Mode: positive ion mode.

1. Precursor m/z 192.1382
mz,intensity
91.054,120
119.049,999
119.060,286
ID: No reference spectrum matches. No formula scored well. It comes off at 1091 s.

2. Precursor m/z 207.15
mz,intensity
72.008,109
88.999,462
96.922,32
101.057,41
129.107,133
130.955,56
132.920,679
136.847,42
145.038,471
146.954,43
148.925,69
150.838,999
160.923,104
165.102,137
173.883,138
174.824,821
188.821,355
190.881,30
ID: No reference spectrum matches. No formula scored well. It comes off at 1330 s.

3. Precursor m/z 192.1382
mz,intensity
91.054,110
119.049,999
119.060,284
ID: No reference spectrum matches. No formula scored well. It comes off at 1134 s.

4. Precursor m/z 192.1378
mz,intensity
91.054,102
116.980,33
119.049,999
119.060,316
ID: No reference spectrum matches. No formula scored well. It comes off at 1172 s.

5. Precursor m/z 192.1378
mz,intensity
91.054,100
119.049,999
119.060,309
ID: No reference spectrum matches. No formula scored well. It comes off at 1212 s.

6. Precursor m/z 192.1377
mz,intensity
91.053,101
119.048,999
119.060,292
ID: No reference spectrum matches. No formula scored well. It comes off at 1159 s.

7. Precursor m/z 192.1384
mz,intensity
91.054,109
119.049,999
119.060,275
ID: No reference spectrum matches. No formula scored well. It comes off at 1224 s.

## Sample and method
MS platform: LTQ Orbitrap XL
Study design: Non-target screening of polar organic contaminants in Swiss wastewater effluent using high resolution MS/MS.
Preparation in this study: LC-HRMS/MS on LTQ Orbitrap XL, positive electrospray ionization mode.
This injection: method: positive mode, LTQ Orbitrap XL; material: wastewater effluent
Data set: Characterising Swiss Wastewater with HR-MS/MS 2014
